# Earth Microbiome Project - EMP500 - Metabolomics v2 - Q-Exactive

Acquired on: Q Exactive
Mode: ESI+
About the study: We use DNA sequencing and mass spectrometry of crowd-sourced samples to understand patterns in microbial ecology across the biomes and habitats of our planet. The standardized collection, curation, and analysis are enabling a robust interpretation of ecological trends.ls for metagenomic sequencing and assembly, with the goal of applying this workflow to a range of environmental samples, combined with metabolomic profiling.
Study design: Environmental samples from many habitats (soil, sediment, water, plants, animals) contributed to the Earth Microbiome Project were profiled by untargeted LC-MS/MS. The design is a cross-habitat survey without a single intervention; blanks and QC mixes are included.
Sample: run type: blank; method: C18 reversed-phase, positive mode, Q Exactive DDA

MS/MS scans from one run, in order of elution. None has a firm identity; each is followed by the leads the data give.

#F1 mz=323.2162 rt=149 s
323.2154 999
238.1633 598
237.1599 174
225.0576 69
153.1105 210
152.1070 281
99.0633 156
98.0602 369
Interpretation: Tentative composition C17H28N3O3+. The selected precursor is its M+1 isotope peak.

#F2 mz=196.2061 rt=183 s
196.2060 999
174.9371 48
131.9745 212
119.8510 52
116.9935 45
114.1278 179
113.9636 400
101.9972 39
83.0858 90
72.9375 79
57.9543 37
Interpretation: Ion formula C13H26N+; adduct and structure open.

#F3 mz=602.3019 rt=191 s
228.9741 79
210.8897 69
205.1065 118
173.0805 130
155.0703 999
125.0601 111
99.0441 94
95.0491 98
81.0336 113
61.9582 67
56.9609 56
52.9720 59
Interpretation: Likely formula C25H44O15 ([M+NH4]+, ion C25H48NO15+).
Peak formulas, by exact mass: 81.0336: C5H5O+; 95.0491: C6H7O+; 99.0441: C5H7O2+; 125.0601: C7H9O2+; 155.0703: C8H11O3+; 173.0805: C8H13O4+; 205.1065: C9H17O5+

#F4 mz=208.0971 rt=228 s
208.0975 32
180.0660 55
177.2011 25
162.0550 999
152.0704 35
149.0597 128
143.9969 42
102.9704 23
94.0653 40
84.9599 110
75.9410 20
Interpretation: Likely formula C11H13NO3 ([M+H]+, ion C11H14NO3+).
Structure candidates for C11H13NO3 [M+H]+, most likely first: ethyl 3-acetamidobenzoate, CCOC(=O)c1cccc(NC(C)=O)c1 0.18; something else 0.82
Peak formulas, by exact mass: 94.0653: C6H8N+; 149.0597: C9H9O2+ (C2H5NO lost); 162.0550: C9H8NO2+ (C2H6O lost); 180.0660: C9H10NO3+ (C2H4 lost); 208.0975: C11H14NO3+ (precursor)

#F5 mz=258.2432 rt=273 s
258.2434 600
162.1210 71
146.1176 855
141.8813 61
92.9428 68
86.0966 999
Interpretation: Likely formula C15H31NO2 ([M+H]+, ion C15H32NO2+). Class: Carboxylic acids and derivatives.
Peak formulas, by exact mass: 86.0966: C5H12N+; 146.1176: C7H16NO2+; 258.2434: C15H32NO2+ (precursor)

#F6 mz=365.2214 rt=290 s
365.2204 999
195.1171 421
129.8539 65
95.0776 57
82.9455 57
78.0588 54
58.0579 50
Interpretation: Tentative composition C23H29N2O2+. This scan alone may not settle the call.
Peak formulas, by exact mass: 195.1171: C15H15+; 365.2204: C23H29N2O2+ (precursor)

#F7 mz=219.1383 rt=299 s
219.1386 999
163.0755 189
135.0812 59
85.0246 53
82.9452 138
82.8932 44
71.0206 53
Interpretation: Tentative composition C14H19O2+.

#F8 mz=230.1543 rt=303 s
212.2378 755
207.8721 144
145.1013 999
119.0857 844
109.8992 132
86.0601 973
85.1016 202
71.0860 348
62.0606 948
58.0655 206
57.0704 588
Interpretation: Tentative composition C15H20NO+.
Peak formulas, by exact mass: 57.0704: C4H9+; 58.0655: C3H8N+; 62.0606: C2H8NO+; 71.0860: C5H11+; 85.1016: C6H13+; 86.0601: C4H8NO+; 119.0857: C9H11+; 145.1013: C11H13+ (C4H7NO lost)

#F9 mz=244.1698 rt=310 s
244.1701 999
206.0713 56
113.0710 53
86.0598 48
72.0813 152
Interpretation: Likely formula C16H21NO ([M+H]+, ion C16H22NO+).
Peak formulas, by exact mass: 72.0813: C4H10N+; 86.0598: C4H8NO+; 244.1701: C16H22NO+ (precursor)

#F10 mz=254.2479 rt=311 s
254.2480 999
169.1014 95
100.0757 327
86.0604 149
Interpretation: Likely formula C16H31NO ([M+H]+, ion C16H32NO+).
Peak formulas, by exact mass: 86.0604: C4H8NO+; 100.0757: C5H10NO+; 254.2480: C16H32NO+ (precursor)

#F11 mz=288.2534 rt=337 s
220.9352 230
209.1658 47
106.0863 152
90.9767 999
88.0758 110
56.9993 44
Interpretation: Ion formula C16H34NO3+; adduct and structure open. This scan alone may not settle the call. Some main peaks are unassigned, so the spectrum may be mixed.

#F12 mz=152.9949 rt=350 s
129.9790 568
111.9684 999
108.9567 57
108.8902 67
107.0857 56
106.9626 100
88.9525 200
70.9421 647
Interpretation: Likely inorganic or metal-containing ion.

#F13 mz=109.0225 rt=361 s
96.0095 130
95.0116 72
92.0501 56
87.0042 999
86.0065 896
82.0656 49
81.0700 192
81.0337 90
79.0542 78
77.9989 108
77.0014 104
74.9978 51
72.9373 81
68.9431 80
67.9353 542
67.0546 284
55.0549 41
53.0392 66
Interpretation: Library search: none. No formula scored well.

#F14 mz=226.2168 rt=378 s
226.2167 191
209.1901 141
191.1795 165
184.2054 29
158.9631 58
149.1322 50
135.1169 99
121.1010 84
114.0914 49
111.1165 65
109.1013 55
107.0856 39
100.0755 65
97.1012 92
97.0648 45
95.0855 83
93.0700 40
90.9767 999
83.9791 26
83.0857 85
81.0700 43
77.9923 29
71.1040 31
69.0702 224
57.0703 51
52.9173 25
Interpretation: Ion formula C14H28NO+; adduct and structure open. Some main peaks are unassigned, so the spectrum may be mixed.

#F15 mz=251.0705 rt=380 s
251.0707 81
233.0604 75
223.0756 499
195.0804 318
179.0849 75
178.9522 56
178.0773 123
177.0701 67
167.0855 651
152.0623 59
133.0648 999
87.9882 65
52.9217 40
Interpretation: Ion formula C16H11O3+; adduct and structure open.
Peak formulas, by exact mass: 167.0855: C13H11+ (C3O3 lost); 177.0701: C14H9+ (C2H2O3 lost); 178.0773: C14H10+•; 179.0849: C14H11+ (C2O3 lost); 195.0804: C14H11O+ (C2O2 lost); 223.0756: C15H11O2+ (CO lost); 233.0604: C16H9O2+ (H2O lost); 251.0707: C16H11O3+ (precursor)

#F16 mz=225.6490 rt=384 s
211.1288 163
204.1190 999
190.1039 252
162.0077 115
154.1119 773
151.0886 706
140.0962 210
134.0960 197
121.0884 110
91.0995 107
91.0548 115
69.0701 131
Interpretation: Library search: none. No formula scored well.

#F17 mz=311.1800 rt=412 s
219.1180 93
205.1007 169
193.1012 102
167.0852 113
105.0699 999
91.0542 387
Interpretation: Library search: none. Formula candidates: C24H23+, score 0.59. Assuming C24H23+: fragments: 205.1007 C16H13+, 193.1012 C15H13+, 167.0852 C13H11+, 105.0699 C8H9+, 91.0542 C7H7+.

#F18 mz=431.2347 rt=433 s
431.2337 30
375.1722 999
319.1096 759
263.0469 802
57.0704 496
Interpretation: Tentative composition C25H36O4P+. This scan alone may not settle the call.
Peak formulas, by exact mass: 57.0704: C4H9+; 263.0469: C13H12O4P+; 319.1096: C17H20O4P+; 375.1722: C21H28O4P+ (C4H8 lost); 431.2337: C25H36O4P+ (precursor)

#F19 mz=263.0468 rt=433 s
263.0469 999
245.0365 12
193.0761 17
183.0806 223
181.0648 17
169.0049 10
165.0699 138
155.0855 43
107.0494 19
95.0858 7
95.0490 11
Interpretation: Likely formula C13H11O4P ([M+H]+, ion C13H12O4P+).
Structure candidates for C13H11O4P [M+H]+, most likely first: 9H-fluoren-1-yl dihydrogen phosphate, O=P(O)(O)Oc1cccc2c1Cc1ccccc1-2 0.17; 11-hydroxy-5H-benzo[d][1,3,2]benzodioxaphosphocine 11-oxide, O=P1(O)Oc2ccccc2Cc2ccccc2O1 0.08; O=P1(O)Oc2ccccc2C(c2ccccc2)O1 (in silico) 0.04; something else 0.71
Peak formulas, by exact mass: 95.0490: C6H7O+; 107.0494: C7H7O+; 155.0855: C12H11+; 165.0699: C13H9+ (H3PO4 lost); 169.0049: C7H6O3P+ (C6H6O lost); 181.0648: C13H9O+ (H3O3P lost); 183.0806: C13H11O+ (HPO3 lost); 245.0365: C13H10O3P+ (H2O lost); 263.0469: C13H12O4P+ (precursor)
